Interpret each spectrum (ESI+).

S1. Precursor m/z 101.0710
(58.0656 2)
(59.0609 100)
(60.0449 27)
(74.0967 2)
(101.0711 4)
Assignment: Likely formula C4H8N2O ([M+H]+, ion C4H9N2O+). Class: Carboxylic acids and derivatives. Retention time: 5.7 min.
Peak assignments: 59.0609 C2H7N2+ loss of C2H2O; 60.0449 C2H6NO+ loss of C2H3N; 101.0711 precursor
Structure candidates for C4H8N2O [M+H]+, most likely first: N-(1-aminoethylidene)acetamide, CC(=O)N=C(C)N, p=0.20; N-(methyliminomethyl)acetamide, CN=CNC(C)=O, p=0.05; other, p=0.75

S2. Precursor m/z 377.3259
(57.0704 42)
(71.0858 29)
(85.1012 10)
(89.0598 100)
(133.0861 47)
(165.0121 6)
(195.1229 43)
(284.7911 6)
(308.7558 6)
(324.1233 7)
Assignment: [M+H]+ of C21H44O5; a weak lead is 2-[2-[2-(2-tridecoxyethoxy)ethoxy]ethoxy]ethanol, CCCCCCCCCCCCCOCCOCCOCCOCCO or something close to it. Class: Organooxygen compounds. Retention time: 2.7 min.
Peak assignments: 57.0704 C4H9+; 71.0858 C5H11+; 85.1012 C6H13+; 195.1229 C8H19O5+
Structure candidates for C21H44O5 [M+H]+, most likely first: 2-[2-[2-(2-tridecoxyethoxy)ethoxy]ethoxy]ethanol, CCCCCCCCCCCCCOCCOCCOCCOCCO, p=0.57; other, p=0.43

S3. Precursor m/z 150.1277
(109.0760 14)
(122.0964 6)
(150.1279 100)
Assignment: Composition C10H16N+; not identified further. This scan alone may not settle the call. Retention time: 5.1 min.

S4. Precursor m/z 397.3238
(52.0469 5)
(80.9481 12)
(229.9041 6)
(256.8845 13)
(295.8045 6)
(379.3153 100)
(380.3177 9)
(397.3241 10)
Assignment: Candidate ion formulas, none certain: C23H45N2OS+ (37% of fragment height). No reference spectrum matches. Retention time: 5.9 min.

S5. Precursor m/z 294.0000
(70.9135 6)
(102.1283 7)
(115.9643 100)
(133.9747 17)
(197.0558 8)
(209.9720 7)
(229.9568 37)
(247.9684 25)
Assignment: Likely inorganic or metal-containing ion. Retention time: 4.6 min.

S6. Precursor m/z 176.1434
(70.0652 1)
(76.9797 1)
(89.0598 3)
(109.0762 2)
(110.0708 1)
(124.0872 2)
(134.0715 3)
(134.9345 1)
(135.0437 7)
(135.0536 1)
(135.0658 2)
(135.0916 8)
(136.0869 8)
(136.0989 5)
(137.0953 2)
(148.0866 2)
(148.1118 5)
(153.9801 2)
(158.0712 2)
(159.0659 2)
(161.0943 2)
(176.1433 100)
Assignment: Best ion formula, uncertain: C12H18N+. The call may need more than this one scan. Retention time: 5.8 min.

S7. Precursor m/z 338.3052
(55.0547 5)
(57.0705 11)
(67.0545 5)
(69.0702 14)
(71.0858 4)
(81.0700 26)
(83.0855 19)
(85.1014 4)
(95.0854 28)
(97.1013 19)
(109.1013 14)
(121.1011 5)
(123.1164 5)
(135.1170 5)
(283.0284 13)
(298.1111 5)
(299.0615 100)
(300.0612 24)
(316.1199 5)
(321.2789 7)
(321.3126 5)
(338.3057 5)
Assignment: Best ion formula, uncertain: C21H40NO2+. Much of the strong signal is not assigned to this ion. Retention time: 2.7 min.

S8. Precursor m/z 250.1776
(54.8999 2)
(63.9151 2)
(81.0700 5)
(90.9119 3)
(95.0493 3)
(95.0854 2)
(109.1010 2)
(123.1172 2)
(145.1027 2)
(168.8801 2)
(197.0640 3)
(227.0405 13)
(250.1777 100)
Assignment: Composition C13H25NNaO2+; not identified further. This ion alone may not settle the call. Retention time: 2.7 min.

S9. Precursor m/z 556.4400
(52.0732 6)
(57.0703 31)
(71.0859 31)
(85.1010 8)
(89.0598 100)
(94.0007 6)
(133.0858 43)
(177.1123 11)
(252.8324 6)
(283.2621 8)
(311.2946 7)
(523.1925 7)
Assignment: [M+NH4]+ of C28H58O9; probably Octaethylene glycol monododecyl ether, CCCCCCCCCCCCOCCOCCOCCOCCOCCOCCOCCOCCO or a near isomer. Retention time: 2.7 min.
Peak assignments: 57.0703 C4H9+; 71.0859 C5H11+; 85.1010 C6H13+; 89.0598 C4H9O2+; 133.0858 C6H13O3+; 177.1123 C8H17O4+; 283.2621 C18H35O2+
Structure candidates for C28H58O9 [M+NH4]+, most likely first: Octaethylene glycol monododecyl ether, CCCCCCCCCCCCOCCOCCOCCOCCOCCOCCOCCOCCO, p=0.73; other, p=0.27

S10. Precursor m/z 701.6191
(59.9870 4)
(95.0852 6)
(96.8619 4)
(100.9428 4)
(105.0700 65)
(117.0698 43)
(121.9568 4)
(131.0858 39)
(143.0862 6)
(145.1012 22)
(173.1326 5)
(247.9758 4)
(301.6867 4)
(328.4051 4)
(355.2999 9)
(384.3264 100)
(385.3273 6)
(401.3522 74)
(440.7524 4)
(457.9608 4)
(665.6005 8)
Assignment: [M+H]+ of C44H80N2O4; a weak lead is CCCCCCC(O)CCCCCCCCCCC(=O)NCc1cccc(CNC(=O)CCCCCCCCCCC(O)CCCCCC)c1 or something close to it. Class: Fatty Acyls. Retention time: 3.0 min.
Peak assignments: 95.0852 C7H11+; 105.0700 C8H9+; 117.0698 C9H9+; 131.0858 C10H11+; 143.0862 C11H11+; 145.1012 C11H13+; 173.1326 C13H17+; 355.2999 C25H39O+; 384.3264 C26H42NO+; 401.3522 C26H45N2O+; 665.6005 C44H77N2O2+ loss of 2 H2O
Structure candidates for C44H80N2O4 [M+H]+, most likely first: CCCCCCC(O)CCCCCCCCCCC(=O)NCc1cccc(CNC(=O)CCCCCCCCCCC(O)CCCCCC)c1, p=0.52; other, p=0.48

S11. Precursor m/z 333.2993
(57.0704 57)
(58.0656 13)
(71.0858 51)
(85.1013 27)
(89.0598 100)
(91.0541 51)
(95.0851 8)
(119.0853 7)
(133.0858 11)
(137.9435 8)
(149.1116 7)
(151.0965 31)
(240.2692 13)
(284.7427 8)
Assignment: [M+H]+ of C19H40O4; a weak lead is 2-[2-(2-tridecoxyethoxy)ethoxy]ethanol, CCCCCCCCCCCCCOCCOCCOCCO or something close to it. Class: Organooxygen compounds. Retention time: 2.7 min.
Peak assignments: 57.0704 C4H9+; 71.0858 C5H11+; 85.1013 C6H13+; 91.0541 C7H7+; 95.0851 C7H11+; 119.0853 C9H11+; 151.0965 C6H15O4+
Structure candidates for C19H40O4 [M+H]+, most likely first: 2-[2-(2-tridecoxyethoxy)ethoxy]ethanol, CCCCCCCCCCCCCOCCOCCOCCO, p=0.56; 2-[2-[2-(11-methyldodecoxy)ethoxy]ethoxy]ethanol, CC(C)CCCCCCCCCCOCCOCCOCCO, p=0.06; other, p=0.38

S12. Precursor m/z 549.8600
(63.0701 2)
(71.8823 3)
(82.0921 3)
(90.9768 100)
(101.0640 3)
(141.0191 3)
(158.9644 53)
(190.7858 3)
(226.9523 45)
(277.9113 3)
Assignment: Likely inorganic or metal-containing ion. Retention time: 5.8 min.

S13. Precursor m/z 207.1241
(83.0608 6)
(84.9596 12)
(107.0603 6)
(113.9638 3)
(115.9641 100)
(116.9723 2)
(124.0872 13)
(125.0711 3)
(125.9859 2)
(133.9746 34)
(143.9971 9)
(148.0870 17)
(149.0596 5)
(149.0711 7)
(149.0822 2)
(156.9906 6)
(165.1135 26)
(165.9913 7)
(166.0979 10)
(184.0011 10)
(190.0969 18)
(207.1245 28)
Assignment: Best ion formula, uncertain: C10H15N4O+. Much of the strong signal is not assigned to this ion. Retention time: 5.9 min.

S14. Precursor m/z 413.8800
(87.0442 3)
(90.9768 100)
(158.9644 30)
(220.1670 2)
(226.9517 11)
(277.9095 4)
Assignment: Likely inorganic or metal-containing ion. Retention time: 5.8 min.

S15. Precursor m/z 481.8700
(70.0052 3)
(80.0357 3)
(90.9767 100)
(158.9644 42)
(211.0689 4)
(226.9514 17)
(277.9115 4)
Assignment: Likely inorganic or metal-containing ion. Retention time: 5.8 min.

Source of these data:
Instrument: Q Exactive
Run type: blank
Project: Fecal characterization test dataset
MassIVE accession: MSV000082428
